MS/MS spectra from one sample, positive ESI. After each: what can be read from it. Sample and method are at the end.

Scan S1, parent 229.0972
VS [> 50 %] | 183.0915 [C12H11N2+ loss of CH2O2]	229.0970 [C13H13N2O2+ precursor]
M [4–15 %] | 58.9069	70.0654 [C4H8N+]	90.9689	143.0380	216.1929
Interpretation: Ion C13H13N2O2+, likely [M+H]+ of C13H12N2O2; structure open. RT 2.3 min.

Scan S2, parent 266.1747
VS [> 50 %] | 266.1744 [C15H24NO3+ precursor]
M [4–15 %] | 204.1388 [C13H18NO+ loss of C2H6O2]
W [≤ 4 %] | 176.1421	201.1359	222.1498
Interpretation: Tentative composition C15H24NO3+. RT 2.3 min.

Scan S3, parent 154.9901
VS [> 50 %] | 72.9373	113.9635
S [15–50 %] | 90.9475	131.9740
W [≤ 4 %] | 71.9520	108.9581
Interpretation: Reads as inorganic or metal-containing ion. RT 1.9 min.

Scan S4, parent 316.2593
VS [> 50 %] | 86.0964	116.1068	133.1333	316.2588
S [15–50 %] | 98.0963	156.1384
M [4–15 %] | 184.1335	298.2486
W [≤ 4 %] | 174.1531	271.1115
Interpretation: Ranked ion formulas (unconfirmed): C16H34N3O3+ 0.88. The first would be C16H33N3O3 as [M+H]+. Under C16H34N3O3+: fragment formulas: 298.2486 C16H32N3O2+, 184.1335 C10H18NO2+, 156.1384 C9H18NO+, 133.1333 C6H17N2O+, 116.1068 C6H14NO+, 98.0963 C6H12N+, 86.0964 C5H12N+. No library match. RT 2.3 min.

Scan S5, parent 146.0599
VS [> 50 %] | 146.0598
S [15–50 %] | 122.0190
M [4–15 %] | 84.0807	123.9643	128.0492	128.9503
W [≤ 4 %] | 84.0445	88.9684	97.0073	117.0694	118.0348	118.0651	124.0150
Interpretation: The ion is C9H8NO+. RT 2.3 min.

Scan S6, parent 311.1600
VS [> 50 %] | 311.1582 [C15H23N2O5+ precursor]
S [15–50 %] | 211.1078 [C10H15N2O3+]
M [4–15 %] | 101.0599 [C5H9O2+]	149.0709 [C8H9N2O+]
W [≤ 4 %] | 55.0547 [C4H7+]	110.1384	114.0659
Interpretation: Tentative composition C15H23N2O5+. A better scan would help confirm this. RT 2.3 min.

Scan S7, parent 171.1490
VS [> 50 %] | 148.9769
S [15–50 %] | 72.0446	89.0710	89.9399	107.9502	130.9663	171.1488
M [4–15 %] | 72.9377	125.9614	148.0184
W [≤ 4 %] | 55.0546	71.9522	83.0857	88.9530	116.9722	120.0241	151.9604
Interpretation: Tentative composition C9H19N2O+. Much of the strong signal is not assigned to this ion. RT 1.9 min.

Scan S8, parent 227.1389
VS [> 50 %] | 157.0605 [C6H9N2O3+ loss of C5H10]
S [15–50 %] | 126.0550 [C6H8NO2+]
M [4–15 %] | 55.0546 [C4H7+]	86.0963 [C5H12N+]	107.1270	167.0705 [C9H11O3+ loss of C2H8N2]
Interpretation: Tentatively pentobarbital, CCCC(C)C1(CC)C(=O)NC(=O)NC1=O (C11H18N2O3, [M+H]+). A better scan would help confirm this. RT 2.4 min.
Chance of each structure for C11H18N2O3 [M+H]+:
- 0.52 pentobarbital, CCCC(C)C1(CC)C(=O)NC(=O)NC1=O
- 0.11 Amobarbital, CCC1(CCC(C)C)C(=O)N=C(O)NC1=O
- 0.06 5-ethyl-5-pentan-3-yl-1,3-diazinane-2,4,6-trione, CCC(CC)C1(CC)C(=O)NC(=O)NC1=O
- 0.31 none of these

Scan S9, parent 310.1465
VS [> 50 %] | 146.0269 [C5H8NO2S+]	310.1461 [C16H24NO3S+ precursor]
S [15–50 %] | 100.0215 [C4H6NS+]
M [4–15 %] | 203.7798	254.3013
W [≤ 4 %] | 76.0888
Interpretation: Tentative composition C16H24NO3S+. A better scan would help confirm this. RT 2.1 min.
Chance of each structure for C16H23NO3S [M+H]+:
- 0.17 CCC(C)(C)c1ccc(OCC2NC(C(=O)O)CS2)cc1
- 0.04 Cc1ccc(C(C)(C)C)c(OCC2NC(C(=O)O)CS2)c1
- 0.79 none of these

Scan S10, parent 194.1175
VS [> 50 %] | 135.0439 [C8H7O2+ loss of C3H9N]	194.1173 [C11H16NO2+ precursor]
S [15–50 %] | 58.0656 [C3H8N+]
M [4–15 %] | 71.9520	107.0487 [C7H7O+ loss of C4H9NO]	136.0475
W [≤ 4 %] | 111.9682	112.9781	147.0637
Interpretation: Tentatively (4-carboxyphenyl)methyl-trimethylazanium, C[N+](C)(C)Cc1ccc(C(=O)O)cc1 (C11H16NO2, [M]+). RT 2.3 min.
Chance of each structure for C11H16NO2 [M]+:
- 0.57 (4-carboxyphenyl)methyl-trimethylazanium, C[N+](C)(C)Cc1ccc(C(=O)O)cc1
- 0.06 (3-carboxyphenyl)methyl-trimethylazanium, C[N+](C)(C)Cc1cccc(C(=O)O)c1
- 0.37 none of these

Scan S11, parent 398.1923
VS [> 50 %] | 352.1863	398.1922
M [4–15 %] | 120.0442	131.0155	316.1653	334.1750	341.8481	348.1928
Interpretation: Mass differences fit CH2O2 to 352.1863. Ranked ion formulas (unconfirmed): C18H28N3O7+ 0.36; C21H29NNaO5+ 0.13. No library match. RT 2.2 min.

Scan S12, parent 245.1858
VS [> 50 %] | 86.0964 [C5H12N+]
S [15–50 %] | 186.0914	227.0856
M [4–15 %] | 65.8814
W [≤ 4 %] | 51.0273	70.0652	71.9592
Interpretation: Ion C12H25N2O3+, likely [M+H]+ of C12H24N2O3; structure open. Likely class: Carboxylic acids and derivatives. RT 2.3 min.
Chance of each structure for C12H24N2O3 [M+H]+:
- 0.17 H-Leu-Ile-OH, CCC(C)C(NC(=O)C(N)CC(C)C)C(=O)O
- 0.06 Leucylleucine, CC(C)CC(N)C(=O)NC(CC(C)C)C(=O)O
- 0.77 none of these

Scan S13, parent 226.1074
VS [> 50 %] | 126.0548 [C6H8NO2+]	226.1076 [C11H16NO4+ precursor]
S [15–50 %] | 101.0595 [C5H9O2+]	157.0612
M [4–15 %] | 55.0548 [C4H7+]	84.0804 [C5H10N+]	90.9765	115.9264	137.9934	147.1132
Interpretation: Tentative composition C11H16NO4+. RT 2.1 min.
Chance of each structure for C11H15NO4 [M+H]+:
- 0.35 5-(3-hydroxy-2-methyl-4-oxo-1-pyridinyl)pentanoic acid, Cc1c(O)c(=O)ccn1CCCCC(=O)O
- 0.65 none of these

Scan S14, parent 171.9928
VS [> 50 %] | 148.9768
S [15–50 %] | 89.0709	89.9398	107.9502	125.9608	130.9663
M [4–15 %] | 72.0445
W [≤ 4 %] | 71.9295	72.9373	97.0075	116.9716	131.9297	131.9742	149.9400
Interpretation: Reads as inorganic or metal-containing ion. RT 2.0 min.

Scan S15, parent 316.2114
VS [> 50 %] | 102.0912 [C5H12NO+]
S [15–50 %] | 123.1167 [C9H15+]	316.2125 [C16H30NO5+ precursor]
M [4–15 %] | 83.0624	84.0807 [C5H10N+]	129.8441	158.0432
Interpretation: Ion C16H30NO5+, likely [M+H]+ of C16H29NO5; structure open. Likely class: Fatty Acyls. RT 2.1 min.
Chance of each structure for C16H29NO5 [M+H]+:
- 0.11 COC(=O)CCC(=O)OCCN1C(C)(C)CC(O)CC1(C)C
- 0.03 CC1(C)CC(OC(=O)CCCC(=O)O)CC(C)(C)N1CCO (in silico)
- 0.03 COC(=O)CCC(=O)OC1CC(C)(C)N(CCO)C(C)(C)C1 (in silico)
- 0.83 none of these

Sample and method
Organism: Rattus norvegicus
Mass spectrometer: Q Exactive
Study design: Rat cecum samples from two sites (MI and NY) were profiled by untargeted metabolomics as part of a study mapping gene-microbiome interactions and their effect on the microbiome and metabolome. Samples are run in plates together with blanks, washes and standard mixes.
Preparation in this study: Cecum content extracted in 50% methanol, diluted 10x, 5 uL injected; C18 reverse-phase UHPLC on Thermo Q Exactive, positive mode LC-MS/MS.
Extract: 50% MeOH
Method: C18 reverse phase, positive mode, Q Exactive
Setting: site MI
Material: cecum
Title: CMI - SEED - Cecum Metabolomics
Tags: rat, cecum, SEED, CMI
